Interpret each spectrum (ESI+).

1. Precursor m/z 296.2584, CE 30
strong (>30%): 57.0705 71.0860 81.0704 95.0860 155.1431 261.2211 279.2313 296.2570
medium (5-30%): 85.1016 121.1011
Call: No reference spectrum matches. No formula scored well. Losses from the precursor: H2O + NH3 to 261.2211. Low-mass fragments fit 155.1431 C10H19O+, 95.0860 C7H11+, 85.1016 C6H13+, 81.0704 C6H9+, 71.0860 C5H11+.

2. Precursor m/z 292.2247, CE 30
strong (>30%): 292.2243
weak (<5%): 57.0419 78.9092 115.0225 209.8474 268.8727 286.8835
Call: Composition C16H31NNaO2+; not identified further. Another ion of the same compound would help confirm this.

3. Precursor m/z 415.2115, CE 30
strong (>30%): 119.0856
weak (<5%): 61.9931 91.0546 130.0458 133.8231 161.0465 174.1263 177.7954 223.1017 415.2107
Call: Tentative composition C24H31O6+.
Peak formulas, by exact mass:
  m/z 119.0856 C9H11+
  m/z 415.2107 C24H31O6+ (precursor)
Structure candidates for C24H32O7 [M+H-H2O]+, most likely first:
  Schizandrin, COc1cc2c(c(OC)c1OC)-c1c(cc(OC)c(OC)c1OC)CC(C)(O)C(C)C2 0.30
  none of these 0.70

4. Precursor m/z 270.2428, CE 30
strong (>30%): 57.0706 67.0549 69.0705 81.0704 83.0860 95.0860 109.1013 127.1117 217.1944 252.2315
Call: Composition C16H32NO2+; not identified further.
Peak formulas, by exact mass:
  m/z 57.0706 C4H9+
  m/z 67.0549 C5H7+
  m/z 69.0705 C5H9+
  m/z 81.0704 C6H9+
  m/z 83.0860 C6H11+
  m/z 95.0860 C7H11+
  m/z 109.1013 C8H13+
  m/z 127.1117 C8H15O+

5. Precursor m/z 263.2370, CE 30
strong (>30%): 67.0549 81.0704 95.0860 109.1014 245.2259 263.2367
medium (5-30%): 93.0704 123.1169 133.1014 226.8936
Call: Composition C18H31O+; not identified further. Class: Fatty Acyls.
Peak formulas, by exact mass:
  m/z 67.0549 C5H7+
  m/z 81.0704 C6H9+
  m/z 93.0704 C7H9+
  m/z 95.0860 C7H11+
  m/z 109.1014 C8H13+
  m/z 123.1169 C9H15+
  m/z 133.1014 C10H13+
  m/z 263.2367 C18H31O+ (precursor)

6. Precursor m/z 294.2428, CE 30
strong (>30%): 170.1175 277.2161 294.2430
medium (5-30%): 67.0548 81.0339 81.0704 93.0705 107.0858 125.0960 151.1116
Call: Composition C18H32NO2+; not identified further.
Peak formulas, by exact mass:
  m/z 67.0548 C5H7+
  m/z 81.0339 C5H5O+
  m/z 81.0704 C6H9+
  m/z 93.0705 C7H9+
  m/z 107.0858 C8H11+
  m/z 125.0960 C8H13O+
  m/z 151.1116 C10H15O+
  m/z 170.1175 C9H16NO2+
  m/z 294.2430 C18H32NO2+ (precursor)

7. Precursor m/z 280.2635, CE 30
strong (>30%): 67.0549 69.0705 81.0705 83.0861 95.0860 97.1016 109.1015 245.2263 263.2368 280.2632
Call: A weak lead: FA 18:2 amide, C18H33NO, [M+H]+.
Peak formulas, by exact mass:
  m/z 67.0549 C5H7+
  m/z 69.0705 C5H9+
  m/z 81.0705 C6H9+
  m/z 83.0861 C6H11+
  m/z 95.0860 C7H11+
  m/z 97.1016 C7H13+
  m/z 109.1015 C8H13+
  m/z 245.2263 C18H29+
  m/z 263.2368 C18H31O+
  m/z 280.2632 C18H34NO+ (precursor)

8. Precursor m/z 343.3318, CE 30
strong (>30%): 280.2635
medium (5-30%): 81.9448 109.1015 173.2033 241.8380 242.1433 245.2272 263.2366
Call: C20H43N2O2+; most likely C20H42N2O2 as [M+H]+. No structure assigned. A better scan would help confirm this.
Peak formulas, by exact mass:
  m/z 109.1015 C8H13+
  m/z 280.2635 C18H34NO+
